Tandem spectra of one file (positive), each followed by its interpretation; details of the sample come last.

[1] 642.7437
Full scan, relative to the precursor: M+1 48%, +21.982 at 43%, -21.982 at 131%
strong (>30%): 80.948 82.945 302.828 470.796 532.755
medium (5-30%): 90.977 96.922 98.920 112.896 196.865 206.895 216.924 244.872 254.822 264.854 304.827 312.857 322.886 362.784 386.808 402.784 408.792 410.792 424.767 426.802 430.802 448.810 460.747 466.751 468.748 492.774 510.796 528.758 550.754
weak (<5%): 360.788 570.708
Reads as inorganic or metal-containing ion. Retention time: 67 s. Collision energy 30.

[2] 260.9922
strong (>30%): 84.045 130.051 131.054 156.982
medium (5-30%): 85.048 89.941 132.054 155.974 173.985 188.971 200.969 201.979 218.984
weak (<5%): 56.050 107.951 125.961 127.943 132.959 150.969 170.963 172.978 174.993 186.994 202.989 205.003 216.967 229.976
Precursor loses C2H2O to 218.984. No confident formula. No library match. Retention time: 121 s. Collision energy 30.

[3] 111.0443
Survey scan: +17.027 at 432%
strong (>30%): 55.055 [C4H7+ loss of C2O2] 82.066 83.050 [C5H7O+ loss of CO]
medium (5-30%): 58.049 65.922
Likely formula C6H6O2 ([M+H]+, ion C6H7O2+). Retention time: 94 s. Collision energy 30.
Chance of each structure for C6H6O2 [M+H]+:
  Hydroquinone, Oc1ccc(O)cc1: 0.17
  Catechol, Oc1ccccc1O: 0.10
  Resorcinol, Oc1cccc(O)c1: 0.05
  other: 0.68

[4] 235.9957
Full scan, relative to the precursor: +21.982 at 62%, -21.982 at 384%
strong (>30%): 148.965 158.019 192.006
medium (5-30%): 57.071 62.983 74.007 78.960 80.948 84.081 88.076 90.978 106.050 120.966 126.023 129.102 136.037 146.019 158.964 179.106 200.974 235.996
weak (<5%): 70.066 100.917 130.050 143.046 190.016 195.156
Precursor loses CO2 to 192.006. No confident formula. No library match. Retention time: 91 s. Collision energy 30.

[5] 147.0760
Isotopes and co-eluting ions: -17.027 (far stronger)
strong (>30%): 84.045 [C4H6NO+ loss of CH5NO2] 102.055 [C4H8NO2+ loss of CH3NO] 118.944 130.051 [C5H8NO3+ loss of NH3]
medium (5-30%): 74.006 74.954 88.888 128.071
Likely formula C5H10N2O3 ([M+H]+, ion C5H11N2O3+). A better scan would help confirm this. Retention time: 122 s. Collision energy 30.
Chance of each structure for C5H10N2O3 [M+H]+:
  Glutamine, NC(=O)CCC(N)C(=O)O: 0.48
  other: 0.52

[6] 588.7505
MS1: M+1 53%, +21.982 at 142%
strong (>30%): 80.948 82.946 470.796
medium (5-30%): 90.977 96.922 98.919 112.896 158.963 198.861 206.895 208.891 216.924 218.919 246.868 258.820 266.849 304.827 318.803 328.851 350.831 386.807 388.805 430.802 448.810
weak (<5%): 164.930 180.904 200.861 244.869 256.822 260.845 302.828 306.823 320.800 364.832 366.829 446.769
Reads as inorganic or metal-containing ion. Retention time: 67 s. Collision energy 30.

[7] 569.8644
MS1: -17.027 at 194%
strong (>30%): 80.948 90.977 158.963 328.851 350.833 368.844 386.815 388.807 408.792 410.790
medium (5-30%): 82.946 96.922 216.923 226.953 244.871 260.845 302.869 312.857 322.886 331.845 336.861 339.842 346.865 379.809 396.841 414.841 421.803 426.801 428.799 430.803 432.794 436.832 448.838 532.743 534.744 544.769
Reads as inorganic or metal-containing ion. Retention time: 66 s. Collision energy 30.

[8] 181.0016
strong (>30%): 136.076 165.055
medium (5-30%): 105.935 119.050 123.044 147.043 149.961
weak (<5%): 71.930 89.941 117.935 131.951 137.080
No confident formula. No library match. The spectrum may be mixed. Retention time: 143 s. Collision energy 30.

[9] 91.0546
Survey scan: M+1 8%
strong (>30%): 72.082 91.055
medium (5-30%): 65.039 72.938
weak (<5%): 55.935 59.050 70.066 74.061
Fragments with one fitting formula: 65.039 C5H5+. No confident formula. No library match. Retention time: 139 s. Collision energy 30.

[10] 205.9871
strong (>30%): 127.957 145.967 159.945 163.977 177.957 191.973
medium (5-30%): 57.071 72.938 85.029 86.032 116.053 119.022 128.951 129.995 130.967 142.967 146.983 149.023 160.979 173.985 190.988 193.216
Reads as inorganic or metal-containing ion. Retention time: 116 s. Collision energy 30.

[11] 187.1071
strong (>30%): 70.066 [C4H8N+]
medium (5-30%): 88.022 172.992 187.108 [precursor]
weak (<5%): 72.082 80.946 82.066 [C5H8N+] 83.086 [C6H11+] 100.076 116.967 126.055 144.998 154.982
Tentative composition C8H15N2O3+. This ion alone may not settle the call. Retention time: 119 s. Collision energy 30.

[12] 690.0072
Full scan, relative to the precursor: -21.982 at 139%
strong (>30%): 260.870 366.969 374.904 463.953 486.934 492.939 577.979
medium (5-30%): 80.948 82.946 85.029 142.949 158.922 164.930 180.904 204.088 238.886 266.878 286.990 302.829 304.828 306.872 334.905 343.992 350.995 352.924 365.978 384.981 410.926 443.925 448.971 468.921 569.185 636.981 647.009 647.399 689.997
Reads as inorganic or metal-containing ion. Retention time: 83 s. Collision energy 30.

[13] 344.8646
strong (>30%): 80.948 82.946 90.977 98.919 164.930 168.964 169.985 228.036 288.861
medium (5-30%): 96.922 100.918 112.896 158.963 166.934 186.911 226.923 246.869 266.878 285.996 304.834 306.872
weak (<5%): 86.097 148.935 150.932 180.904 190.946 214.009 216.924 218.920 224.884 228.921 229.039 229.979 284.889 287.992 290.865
Reads as inorganic or metal-containing ion. Retention time: 71 s. Collision energy 30.

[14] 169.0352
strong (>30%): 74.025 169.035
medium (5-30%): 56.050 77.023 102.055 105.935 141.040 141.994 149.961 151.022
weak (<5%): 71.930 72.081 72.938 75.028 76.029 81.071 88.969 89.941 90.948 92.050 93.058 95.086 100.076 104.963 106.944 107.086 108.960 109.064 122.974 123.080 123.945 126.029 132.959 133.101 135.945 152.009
Likely formula C5H4N4O3 ([M+H]+, ion C5H5N4O3+). Retention time: 105 s. Collision energy 30.

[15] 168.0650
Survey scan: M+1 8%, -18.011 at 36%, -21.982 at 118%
strong (>30%): 150.055 [C8H8NO2+ loss of H2O]
medium (5-30%): 168.066 [precursor]
weak (<5%): 105.935 151.059
Tentatively Pyridoxal, Cc1ncc(CO)c(C=O)c1O (C8H9NO3, [M+H]+). Retention time: 98 s. Collision energy 30.
Chance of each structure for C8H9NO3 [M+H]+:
  Pyridoxal, Cc1ncc(CO)c(C=O)c1O: 0.52
  other: 0.48

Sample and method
Organism: Homo sapiens
Instrument: Agilent 6545 QTOF
Strain: MDA-MB-231
Genotype: KDM2B knockdown (shKDM2B)
Material: breast cancer cells
Extract: 80% methanol
Sample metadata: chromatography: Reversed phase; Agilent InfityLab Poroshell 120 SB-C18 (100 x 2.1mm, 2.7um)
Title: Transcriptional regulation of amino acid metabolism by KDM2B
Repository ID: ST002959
